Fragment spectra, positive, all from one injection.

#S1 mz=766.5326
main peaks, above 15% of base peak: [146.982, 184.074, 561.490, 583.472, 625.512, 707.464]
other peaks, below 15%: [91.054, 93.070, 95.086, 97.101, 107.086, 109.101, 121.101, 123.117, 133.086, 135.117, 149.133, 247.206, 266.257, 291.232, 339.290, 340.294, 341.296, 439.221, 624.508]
Losses from the precursor: C2H8NO4P to 625.512. Small ions: 95.086 C7H11+. No confident formula. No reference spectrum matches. Eluted at 18.2 min.

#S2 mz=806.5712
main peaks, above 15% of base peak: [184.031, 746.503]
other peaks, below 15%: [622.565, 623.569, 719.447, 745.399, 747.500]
A weak lead: PC 38:6, C46H80NO8P, [M+H]+. This scan alone may not settle the call. Eluted at 18.2 min.

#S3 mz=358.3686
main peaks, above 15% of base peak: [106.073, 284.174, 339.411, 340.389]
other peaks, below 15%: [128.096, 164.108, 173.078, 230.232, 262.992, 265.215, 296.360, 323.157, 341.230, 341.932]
Ion formula probably C22H48NO2+. Some main peaks are unassigned, so the spectrum may be mixed. Eluted at 18.2 min.

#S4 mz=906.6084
main peaks, above 15% of base peak: [747.504 [C36H76O13P+]]
other peaks, below 15%: [379.350, 448.689, 566.350, 602.362, 606.646, 624.132, 664.501, 723.542, 748.431, 752.534, 761.585 [C46H82O6P+], 818.627, 819.554, 821.627, 846.611, 847.957, 848.723, 862.545, 872.642, 888.908]
A weak lead: PI 38:3, C47H85O13P, [M+NH4]+. This scan alone may not settle the call. Eluted at 18.3 min.

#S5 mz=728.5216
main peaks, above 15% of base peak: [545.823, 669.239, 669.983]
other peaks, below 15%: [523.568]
Ion formula C38H76NNaO8P+; adduct and structure open. This scan alone may not settle the call. Some main peaks are unassigned, so the spectrum may be mixed. Eluted at 18.3 min.

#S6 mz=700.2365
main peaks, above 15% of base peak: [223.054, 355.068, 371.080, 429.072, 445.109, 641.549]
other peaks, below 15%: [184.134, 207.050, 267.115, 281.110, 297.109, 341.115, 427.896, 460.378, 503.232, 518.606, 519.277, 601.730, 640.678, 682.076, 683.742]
Reads as siloxane background ion. This scan alone may not settle the call. Eluted at 18.3 min.

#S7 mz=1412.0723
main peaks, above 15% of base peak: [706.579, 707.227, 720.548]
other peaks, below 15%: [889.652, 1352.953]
Ion formula probably C76H153N2O16P2+. This ion alone may not settle the call. Some main peaks are unassigned, so the spectrum may be mixed. Eluted at 18.3 min.

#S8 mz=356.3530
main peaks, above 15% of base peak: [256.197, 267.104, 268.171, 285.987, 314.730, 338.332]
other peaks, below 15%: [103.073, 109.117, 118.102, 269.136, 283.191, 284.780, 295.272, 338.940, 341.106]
Ion formula C22H46NO2+; adduct and structure open. Some main peaks are unassigned, so the spectrum may be mixed. Eluted at 18.4 min.

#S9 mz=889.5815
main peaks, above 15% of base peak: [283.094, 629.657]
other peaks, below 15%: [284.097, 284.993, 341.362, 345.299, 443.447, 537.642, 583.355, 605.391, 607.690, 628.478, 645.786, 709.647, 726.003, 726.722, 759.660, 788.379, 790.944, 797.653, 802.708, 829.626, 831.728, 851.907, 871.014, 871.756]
Ion formula probably C47H86O13P+. This scan alone may not settle the call. Eluted at 18.7 min.

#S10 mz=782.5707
main peaks, above 15% of base peak: [598.525, 721.587, 722.515 [C41H73NO7P+], 723.503]
other peaks, below 15%: [597.523, 599.538]
Ion formula probably C44H81NO8P+. This scan alone may not settle the call. Eluted at 18.8 min.

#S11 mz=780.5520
main peaks, above 15% of base peak: [146.982 [C2H5NaO4P+], 575.505 [C37H67O4+], 597.487, 721.479 [C39H71NaO8P+], 780.553 [precursor]]
other peaks, below 15%: [439.223, 467.254]
Likely formula C42H80NO8P ([M+Na]+, ion C42H80NNaO8P+). Likely class: Glycerophospholipids. Eluted at 18.9 min.

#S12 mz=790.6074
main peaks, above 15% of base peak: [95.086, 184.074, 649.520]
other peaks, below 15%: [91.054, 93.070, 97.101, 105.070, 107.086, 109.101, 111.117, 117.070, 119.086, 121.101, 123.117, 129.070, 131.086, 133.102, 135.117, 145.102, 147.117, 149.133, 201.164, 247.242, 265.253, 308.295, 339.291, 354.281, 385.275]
Small ions: 145.102 C11H13+, 135.117 C10H15+, 133.102 C10H13+, 131.086 C10H11+, 121.101 C9H13+, 119.086 C9H11+, 117.070 C9H9+, 109.101 C8H13+, 107.086 C8H11+, 105.070 C8H9+, 97.101 C7H13+, 95.086 C7H11+, 93.070 C7H9+, 91.054 C7H7+. No confident formula. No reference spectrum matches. Eluted at 18.9 min.

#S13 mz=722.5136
main peaks, above 15% of base peak: [359.303, 364.290, 704.546]
other peaks, below 15%: [184.076 [C12H10NO+], 185.110, 266.327]
Ion formula probably C41H73NO7P+. Eluted at 19.0 min.

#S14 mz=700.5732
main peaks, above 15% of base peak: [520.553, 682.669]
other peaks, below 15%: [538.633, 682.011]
Ion formula probably C40H78NO8+. Some main peaks are unassigned, so the spectrum may be mixed. Eluted at 19.2 min.

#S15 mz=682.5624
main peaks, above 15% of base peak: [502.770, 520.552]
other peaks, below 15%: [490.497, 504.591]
Reads as inorganic or metal-containing ion. This scan alone may not settle the call. Eluted at 19.2 min.

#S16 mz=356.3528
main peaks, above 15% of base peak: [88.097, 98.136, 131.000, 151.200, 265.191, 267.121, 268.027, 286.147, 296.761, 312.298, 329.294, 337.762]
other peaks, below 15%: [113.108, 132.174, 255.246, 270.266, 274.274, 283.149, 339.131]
Ion formula probably C22H46NO2+. Some main peaks are unassigned, so the spectrum may be mixed. Eluted at 19.4 min.

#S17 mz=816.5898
main peaks, above 15% of base peak: [184.012, 631.544 [C37H76O5P+], 675.565]
other peaks, below 15%: [506.355, 550.352, 674.570, 756.731, 758.626, 772.454, 773.500]
Ion formula probably C48H83NO7P+. This scan alone may not settle the call. Eluted at 19.5 min.

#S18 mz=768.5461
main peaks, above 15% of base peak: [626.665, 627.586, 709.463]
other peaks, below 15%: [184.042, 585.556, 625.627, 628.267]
Ion formula probably C43H77NO8P+. The selected precursor is its M+2 isotope peak. Eluted at 19.5 min.

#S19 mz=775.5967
main peaks, above 15% of base peak: [146.982, 570.549, 592.531 [C37H70NO4+], 716.523 [C39H75NO8P+]]
other peaks, below 15%: [225.222, 272.297, 474.298 [C24H45NO6P+], 775.598 [precursor]]
Ion formula probably C42H84N2O8P+. This scan alone may not settle the call. Eluted at 19.6 min.

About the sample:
Source: Homo sapiens
Acquired on: LTQ Orbitrap Velos
Strain: HEK293T
Material: cells
Time: 48 h
Treatment: viral protein NSP10 plasmid
Title: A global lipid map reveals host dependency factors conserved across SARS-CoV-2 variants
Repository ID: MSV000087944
